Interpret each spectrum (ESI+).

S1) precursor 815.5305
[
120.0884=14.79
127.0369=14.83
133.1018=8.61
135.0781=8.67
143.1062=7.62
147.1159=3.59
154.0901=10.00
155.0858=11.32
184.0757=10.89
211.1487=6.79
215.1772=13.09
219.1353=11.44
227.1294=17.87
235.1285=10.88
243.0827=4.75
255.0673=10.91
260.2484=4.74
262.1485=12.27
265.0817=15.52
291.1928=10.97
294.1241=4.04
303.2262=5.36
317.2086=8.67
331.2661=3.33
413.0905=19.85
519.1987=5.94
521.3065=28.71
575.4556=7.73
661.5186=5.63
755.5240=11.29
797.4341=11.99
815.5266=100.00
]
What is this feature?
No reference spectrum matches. Formula: undetermined. Fragments with one fitting formula: 155.0858 C12H11+. It comes off at 1002 s.

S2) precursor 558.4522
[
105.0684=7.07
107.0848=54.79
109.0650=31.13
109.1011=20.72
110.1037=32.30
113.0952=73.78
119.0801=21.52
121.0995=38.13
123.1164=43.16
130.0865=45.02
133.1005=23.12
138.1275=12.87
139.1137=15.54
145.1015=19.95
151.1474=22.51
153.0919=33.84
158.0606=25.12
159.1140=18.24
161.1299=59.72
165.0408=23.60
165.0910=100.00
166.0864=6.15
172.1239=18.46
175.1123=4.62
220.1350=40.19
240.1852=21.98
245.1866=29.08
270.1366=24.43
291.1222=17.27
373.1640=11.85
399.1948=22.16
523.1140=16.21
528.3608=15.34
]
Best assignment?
Best ion formula, uncertain: C35H60NO4+. Confidence 0.55. It comes off at 992 s.
Peaks:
  m/z 175.1123 C12H15O+
  m/z 166.0864 C9H12NO2+
  m/z 165.0910 C10H13O2+
  m/z 158.0606 C10H8NO+
  m/z 153.0919 C9H13O2+
  m/z 151.1474 C11H19+
  m/z 145.1015 C11H13+
  m/z 138.1275 C9H16N+
  m/z 130.0865 C6H12NO2+
  m/z 123.1164 C9H15+
  m/z 113.0952 C7H13O+
  m/z 109.1011 C8H13+
  m/z 109.0650 C7H9O+
  m/z 107.0848 C8H11+
  m/z 105.0684 C8H9+

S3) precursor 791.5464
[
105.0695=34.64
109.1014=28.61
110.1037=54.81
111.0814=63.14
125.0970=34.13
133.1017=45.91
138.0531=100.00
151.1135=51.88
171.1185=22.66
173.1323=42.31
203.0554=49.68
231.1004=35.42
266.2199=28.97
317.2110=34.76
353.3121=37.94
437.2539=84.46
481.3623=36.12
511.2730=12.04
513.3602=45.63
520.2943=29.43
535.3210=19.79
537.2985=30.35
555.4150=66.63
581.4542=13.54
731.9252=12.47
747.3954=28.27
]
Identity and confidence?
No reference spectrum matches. Formula: undetermined. Fragments with one fitting formula: 173.1323 C13H17+, 125.0970 C8H13O+, 111.0814 C7H11O+, 109.1014 C8H13+, 105.0695 C8H9+. It comes off at 986 s.

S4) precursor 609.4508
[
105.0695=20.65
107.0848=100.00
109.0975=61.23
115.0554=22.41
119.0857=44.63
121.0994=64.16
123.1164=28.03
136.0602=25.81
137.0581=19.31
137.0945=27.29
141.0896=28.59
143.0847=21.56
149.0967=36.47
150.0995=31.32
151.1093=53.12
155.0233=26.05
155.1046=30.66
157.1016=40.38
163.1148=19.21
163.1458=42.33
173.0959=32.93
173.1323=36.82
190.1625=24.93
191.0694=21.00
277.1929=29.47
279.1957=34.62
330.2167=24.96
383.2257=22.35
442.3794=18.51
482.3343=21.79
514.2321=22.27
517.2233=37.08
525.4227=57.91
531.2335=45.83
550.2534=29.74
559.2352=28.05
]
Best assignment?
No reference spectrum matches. Formula: undetermined. Fragments with one fitting formula: 173.1323 C13H17+, 157.1016 C12H13+, 149.0967 C10H13O+, 123.1164 C9H15+, 119.0857 C9H11+, 105.0695 C8H9+. It comes off at 997 s.

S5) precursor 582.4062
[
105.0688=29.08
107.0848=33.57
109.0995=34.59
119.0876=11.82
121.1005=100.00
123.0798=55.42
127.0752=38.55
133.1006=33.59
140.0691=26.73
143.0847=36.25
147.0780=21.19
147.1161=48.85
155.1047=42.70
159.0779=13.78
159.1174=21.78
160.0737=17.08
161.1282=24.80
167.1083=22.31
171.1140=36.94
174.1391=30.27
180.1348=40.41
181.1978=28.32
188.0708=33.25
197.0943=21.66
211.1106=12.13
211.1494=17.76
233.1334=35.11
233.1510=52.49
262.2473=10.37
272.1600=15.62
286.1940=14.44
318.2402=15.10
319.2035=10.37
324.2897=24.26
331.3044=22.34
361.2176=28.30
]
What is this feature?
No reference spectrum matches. Formula: undetermined. Fragments with one fitting formula: 159.1174 C12H15+, 147.1161 C11H15+. It comes off at 995 s.

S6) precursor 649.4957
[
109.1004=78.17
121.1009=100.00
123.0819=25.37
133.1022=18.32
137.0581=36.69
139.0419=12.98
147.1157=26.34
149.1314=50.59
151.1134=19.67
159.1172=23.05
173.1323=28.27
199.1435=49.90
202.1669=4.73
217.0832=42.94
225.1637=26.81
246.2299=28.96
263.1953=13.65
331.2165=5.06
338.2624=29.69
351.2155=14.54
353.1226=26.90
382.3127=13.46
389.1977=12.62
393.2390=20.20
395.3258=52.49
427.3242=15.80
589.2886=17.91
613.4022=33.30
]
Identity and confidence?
Best ion formula, uncertain: C46H65O2+. It comes off at 1007 s.

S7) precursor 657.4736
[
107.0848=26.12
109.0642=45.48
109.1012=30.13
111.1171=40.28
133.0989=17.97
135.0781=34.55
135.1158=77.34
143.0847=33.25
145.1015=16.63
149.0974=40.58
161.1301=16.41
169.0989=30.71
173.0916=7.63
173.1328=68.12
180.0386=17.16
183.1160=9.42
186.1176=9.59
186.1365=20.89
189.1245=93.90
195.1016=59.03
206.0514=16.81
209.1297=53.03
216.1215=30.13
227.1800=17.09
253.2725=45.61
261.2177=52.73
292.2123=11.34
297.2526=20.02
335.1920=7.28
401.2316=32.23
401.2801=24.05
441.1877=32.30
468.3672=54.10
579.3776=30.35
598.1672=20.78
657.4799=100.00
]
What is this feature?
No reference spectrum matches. Formula: undetermined. Fragments with one fitting formula: 173.1328 C13H17+, 145.1015 C11H13+, 111.1171 C8H15+, 109.1012 C8H13+. It comes off at 1000 s.

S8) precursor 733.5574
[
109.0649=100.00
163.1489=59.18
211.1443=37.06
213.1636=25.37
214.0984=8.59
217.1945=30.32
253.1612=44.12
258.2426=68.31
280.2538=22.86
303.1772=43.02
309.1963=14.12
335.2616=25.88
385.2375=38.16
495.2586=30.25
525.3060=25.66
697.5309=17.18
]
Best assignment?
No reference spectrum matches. Formula: undetermined. Losses from the precursor: 2 H2O to 697.5309. Fragments with one fitting formula: 163.1489 C12H19+. It comes off at 1022 s.

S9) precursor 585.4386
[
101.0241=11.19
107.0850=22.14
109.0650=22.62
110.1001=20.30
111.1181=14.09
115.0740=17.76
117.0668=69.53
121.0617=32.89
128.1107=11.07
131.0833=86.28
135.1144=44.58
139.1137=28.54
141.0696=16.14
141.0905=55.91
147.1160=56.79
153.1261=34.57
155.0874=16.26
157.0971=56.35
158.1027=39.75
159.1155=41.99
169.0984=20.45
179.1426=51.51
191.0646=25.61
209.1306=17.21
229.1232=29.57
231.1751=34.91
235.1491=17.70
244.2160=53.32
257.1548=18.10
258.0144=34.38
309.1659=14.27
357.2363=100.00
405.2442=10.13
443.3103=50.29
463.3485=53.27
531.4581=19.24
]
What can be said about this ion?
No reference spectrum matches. Formula: undetermined. Fragments with one fitting formula: 141.0696 C11H9+, 107.0850 C8H11+. It comes off at 989 s.

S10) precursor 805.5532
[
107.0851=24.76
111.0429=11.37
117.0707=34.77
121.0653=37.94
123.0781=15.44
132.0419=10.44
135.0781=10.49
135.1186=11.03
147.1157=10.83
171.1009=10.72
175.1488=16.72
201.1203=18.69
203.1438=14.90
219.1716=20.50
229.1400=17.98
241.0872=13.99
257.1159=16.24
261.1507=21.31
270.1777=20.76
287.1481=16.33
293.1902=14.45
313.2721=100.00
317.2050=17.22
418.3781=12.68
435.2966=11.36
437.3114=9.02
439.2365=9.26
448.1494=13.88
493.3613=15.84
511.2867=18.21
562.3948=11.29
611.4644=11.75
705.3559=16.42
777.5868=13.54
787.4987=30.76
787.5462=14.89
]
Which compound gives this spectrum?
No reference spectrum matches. Formula: undetermined. Fragments with one fitting formula: 121.0653 C8H9O+, 107.0851 C8H11+. It comes off at 988 s.

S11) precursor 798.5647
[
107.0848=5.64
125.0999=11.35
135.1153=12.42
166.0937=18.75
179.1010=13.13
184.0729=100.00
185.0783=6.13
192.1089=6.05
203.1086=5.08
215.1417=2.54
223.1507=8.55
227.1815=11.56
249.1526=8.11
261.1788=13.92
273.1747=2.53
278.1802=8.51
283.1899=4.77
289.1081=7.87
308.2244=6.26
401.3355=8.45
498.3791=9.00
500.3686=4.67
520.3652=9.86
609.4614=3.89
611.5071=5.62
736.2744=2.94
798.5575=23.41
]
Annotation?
Likely formula C44H80NO9P ([M+H]+, ion C44H81NO9P+). Class: Glycerophospholipids. Confidence 0.74. It comes off at 997 s.
Peaks:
  m/z 798.5575 C44H81NO9P+ precursor
  m/z 498.3791 C28H52NO6+
  m/z 283.1899 C16H27O4+
  m/z 184.0729 C5H15NO4P+
  m/z 135.1153 C10H15+
  m/z 107.0848 C8H11+

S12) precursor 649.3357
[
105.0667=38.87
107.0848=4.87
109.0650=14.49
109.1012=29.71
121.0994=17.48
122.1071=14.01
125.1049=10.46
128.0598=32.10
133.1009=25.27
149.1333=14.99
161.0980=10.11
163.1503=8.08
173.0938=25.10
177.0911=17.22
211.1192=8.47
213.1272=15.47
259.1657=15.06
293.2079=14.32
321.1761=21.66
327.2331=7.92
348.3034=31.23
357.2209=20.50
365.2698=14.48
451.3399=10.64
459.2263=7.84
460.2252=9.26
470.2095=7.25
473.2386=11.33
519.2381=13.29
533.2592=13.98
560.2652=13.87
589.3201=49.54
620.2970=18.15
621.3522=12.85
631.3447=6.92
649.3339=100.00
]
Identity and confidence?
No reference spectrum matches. Formula: undetermined. Fragments with one fitting formula: 149.1333 C11H17+, 109.1012 C8H13+. It comes off at 1000 s.

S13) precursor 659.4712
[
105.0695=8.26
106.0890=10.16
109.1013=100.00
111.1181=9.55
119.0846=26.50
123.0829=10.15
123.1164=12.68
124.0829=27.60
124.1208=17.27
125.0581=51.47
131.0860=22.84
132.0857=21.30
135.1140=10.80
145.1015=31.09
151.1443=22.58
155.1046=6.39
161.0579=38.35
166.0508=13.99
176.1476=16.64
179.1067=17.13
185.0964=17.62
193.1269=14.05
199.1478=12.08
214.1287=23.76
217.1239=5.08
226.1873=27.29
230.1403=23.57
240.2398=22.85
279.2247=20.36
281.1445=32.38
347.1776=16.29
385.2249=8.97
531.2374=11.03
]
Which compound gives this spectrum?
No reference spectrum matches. Formula: undetermined. Fragments with one fitting formula: 145.1015 C11H13+, 131.0860 C10H11+, 123.1164 C9H15+, 109.1013 C8H13+, 105.0695 C8H9+. It comes off at 992 s.

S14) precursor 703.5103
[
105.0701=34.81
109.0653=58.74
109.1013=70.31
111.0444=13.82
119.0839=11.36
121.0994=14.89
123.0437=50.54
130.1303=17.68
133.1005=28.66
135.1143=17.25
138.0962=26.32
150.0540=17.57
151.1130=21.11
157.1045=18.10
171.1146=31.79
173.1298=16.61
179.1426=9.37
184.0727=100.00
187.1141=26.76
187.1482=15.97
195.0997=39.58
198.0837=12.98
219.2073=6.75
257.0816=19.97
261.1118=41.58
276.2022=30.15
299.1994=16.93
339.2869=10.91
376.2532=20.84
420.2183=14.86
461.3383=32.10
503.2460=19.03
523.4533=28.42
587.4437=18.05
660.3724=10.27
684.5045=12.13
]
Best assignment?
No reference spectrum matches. Formula: undetermined. Fragments with one fitting formula: 109.1013 C8H13+, 109.0653 C7H9O+, 105.0701 C8H9+. It comes off at 993 s.

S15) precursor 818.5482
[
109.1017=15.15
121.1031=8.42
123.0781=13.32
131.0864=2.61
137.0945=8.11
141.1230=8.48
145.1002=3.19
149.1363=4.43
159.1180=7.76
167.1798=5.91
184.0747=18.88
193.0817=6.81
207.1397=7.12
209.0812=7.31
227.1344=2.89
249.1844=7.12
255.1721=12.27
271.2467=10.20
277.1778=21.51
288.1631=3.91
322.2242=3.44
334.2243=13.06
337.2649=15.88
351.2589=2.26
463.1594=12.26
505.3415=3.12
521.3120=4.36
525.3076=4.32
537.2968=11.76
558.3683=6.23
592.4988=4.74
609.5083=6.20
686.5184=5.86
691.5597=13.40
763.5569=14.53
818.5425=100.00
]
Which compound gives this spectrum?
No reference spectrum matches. Formula: undetermined. Fragments with one fitting formula: 167.1798 C12H23+, 109.1017 C8H13+. It comes off at 993 s.

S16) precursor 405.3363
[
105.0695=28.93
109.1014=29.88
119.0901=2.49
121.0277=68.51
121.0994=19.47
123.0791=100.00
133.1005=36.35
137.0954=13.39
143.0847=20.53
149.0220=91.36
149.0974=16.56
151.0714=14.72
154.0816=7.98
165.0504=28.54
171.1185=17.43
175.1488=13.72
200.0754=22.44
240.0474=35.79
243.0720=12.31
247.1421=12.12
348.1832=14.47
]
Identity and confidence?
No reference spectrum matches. Formula: undetermined. Fragments with one fitting formula: 109.1014 C8H13+, 105.0695 C8H9+. It comes off at 994 s.

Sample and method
Organism or sample type: Oldenlandia diffusa
MS platform: 6545 Q-TOF LC/MS
Study design: Herbal medicine extract of Oldenlandia diffusa (BHSSC) was prepared with 50% ethanol and profiled by LC-Q-TOF in positive ion mode. Five replicate data-dependent acquisition runs are provided with no comparison groups.
Preparation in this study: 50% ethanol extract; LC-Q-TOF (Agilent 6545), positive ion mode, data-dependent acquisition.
Extract: 50% ethanol
Material: herbal medicine (traditional Chinese medicine) extract
Dataset: TCM BHSSC 50% EtOH extract Positive ion data
Keywords: TCM, 50% EtOH extract
MassIVE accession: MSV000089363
